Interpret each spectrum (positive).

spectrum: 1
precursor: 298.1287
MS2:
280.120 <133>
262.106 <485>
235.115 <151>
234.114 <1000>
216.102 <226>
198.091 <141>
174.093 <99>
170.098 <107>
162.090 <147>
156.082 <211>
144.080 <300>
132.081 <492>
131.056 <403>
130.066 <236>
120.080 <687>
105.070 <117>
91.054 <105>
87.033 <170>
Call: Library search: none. No formula scored well. Neutral losses: CH2O2 + H2O to 234.114. By mass alone: 144.080 C10H10N+, 132.081 C9H10N+, 120.080 C8H10N+, 105.070 C8H9+, 91.054 C7H7+. Commonly read as 120.080 (phenylalanine immonium), though other structures fit. tR 41 s.

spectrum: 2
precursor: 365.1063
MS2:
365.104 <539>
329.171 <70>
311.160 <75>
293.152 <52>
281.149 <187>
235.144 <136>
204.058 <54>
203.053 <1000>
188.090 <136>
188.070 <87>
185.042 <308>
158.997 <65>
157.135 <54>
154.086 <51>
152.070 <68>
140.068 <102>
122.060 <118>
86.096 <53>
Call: Tentative composition C12H22NaO11+. tR 48 s.
Annotated peaks: 365.104 = C12H22NaO11+ (precursor); 203.053 = C6H12NaO6+; 185.042 = C6H10NaO5+

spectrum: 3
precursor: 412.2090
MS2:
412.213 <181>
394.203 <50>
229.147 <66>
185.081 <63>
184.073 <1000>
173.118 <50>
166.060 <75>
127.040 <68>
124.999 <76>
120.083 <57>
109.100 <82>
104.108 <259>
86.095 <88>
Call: Tentatively the lipid LPC 9:1;O (C17H34NO8P, [M+H]+). tR 222 s.
Annotated peaks: 412.213 = C17H35NO8P+ (precursor); 185.081 = C9H13O4+; 184.073 = C5H15NO4P+; 173.118 = C9H17O3+; 127.040 = C6H7O3+; 109.100 = C8H13+; 104.108 = C5H14NO+

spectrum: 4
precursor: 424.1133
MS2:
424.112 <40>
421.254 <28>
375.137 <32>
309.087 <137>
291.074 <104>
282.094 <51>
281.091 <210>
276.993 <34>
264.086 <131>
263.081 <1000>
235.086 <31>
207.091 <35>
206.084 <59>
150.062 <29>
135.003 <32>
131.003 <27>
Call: C21H18N3O7+; most likely C21H17N3O7 as [M+H]+. No structure assigned. tR 290 s.
Annotated peaks: 424.112 = C21H18N3O7+ (precursor); 309.087 = C17H13N2O4+; 291.074 = C14H13NO6+•; 281.091 = C16H13N2O3+; 263.081 = C16H11N2O2+
Chance of each structure for C21H17N3O7 [M+H]+: 17% O=C(O)CC(NC(=O)c1cc2c([nH]c3ccccc32)c(-c2ccc(CO)o2)n1)C(=O)O (in silico); 83% other

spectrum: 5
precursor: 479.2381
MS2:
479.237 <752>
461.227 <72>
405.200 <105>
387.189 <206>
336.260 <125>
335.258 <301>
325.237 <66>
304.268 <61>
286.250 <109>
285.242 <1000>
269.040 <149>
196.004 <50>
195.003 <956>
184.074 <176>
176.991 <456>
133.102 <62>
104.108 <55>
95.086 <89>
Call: Likely the lipid LPG 14:0 (C20H41O9P, [M+Na]+). tR 393 s.
Annotated peaks: 479.237 = C20H41NaO9P+ (precursor); 461.227 = C20H39NaO8P+ (H2O lost); 405.200 = C17H35NaO7P+ (C3H6O2 lost); 325.237 = C19H33O4+; 285.242 = C17H33O3+; 269.040 = C6H15NaO8P+; 195.003 = C3H9NaO6P+; 184.074 = C9H12O4+•; 133.102 = C10H13+; 95.086 = C7H11+

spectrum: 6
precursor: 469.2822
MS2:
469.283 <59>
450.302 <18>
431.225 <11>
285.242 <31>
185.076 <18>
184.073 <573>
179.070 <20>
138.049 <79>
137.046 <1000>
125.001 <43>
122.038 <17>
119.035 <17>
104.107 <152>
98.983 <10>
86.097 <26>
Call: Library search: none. No formula scored well. By mass alone: 137.046 C5H5N4O+, 104.107 C5H14NO+. Commonly read as 104.107 (choline), though other structures fit. tR 398 s.

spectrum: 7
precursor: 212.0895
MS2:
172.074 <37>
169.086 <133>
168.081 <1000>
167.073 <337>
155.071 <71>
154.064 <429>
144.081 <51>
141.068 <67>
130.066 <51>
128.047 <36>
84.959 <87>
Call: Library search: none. No formula scored well. tR 148 s.

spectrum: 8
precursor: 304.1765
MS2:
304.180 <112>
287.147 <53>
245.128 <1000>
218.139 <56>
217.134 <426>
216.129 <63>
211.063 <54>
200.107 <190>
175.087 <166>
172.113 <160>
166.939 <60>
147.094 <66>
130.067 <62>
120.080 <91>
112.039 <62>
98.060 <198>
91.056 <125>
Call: Tentatively N=C(N)NCCCC1NC(=O)C(Cc2ccccc2)NC1=O or a related isomer (C15H21N5O2, [M+H]+). Class: Carboxylic acids and derivatives. tR 81 s.
Annotated peaks: 245.128 = C14H17N2O2+ (CH5N3 lost); 217.134 = C13H17N2O+ (C2H5N3O lost); 200.107 = C13H14NO+; 175.087 = C10H11N2O+; 120.080 = C8H10N+; 112.039 = C5H6NO2+; 98.060 = C5H8NO+
Chance of each structure for C15H21N5O2 [M+H]+: 58% N=C(N)NCCCC1NC(=O)C(Cc2ccccc2)NC1=O; 42% other

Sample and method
Source given for the study: food metagenome
Mass spectrometer: maXis
Preparation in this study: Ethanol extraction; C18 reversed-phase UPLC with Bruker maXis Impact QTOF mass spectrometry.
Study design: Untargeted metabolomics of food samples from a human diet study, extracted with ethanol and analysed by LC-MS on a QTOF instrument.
Extract: ethanol
Material: food
Method: C18 RP-UPLC, Bruker maXis Impact QTOF
Title: ONR - Human Diet - QTOF
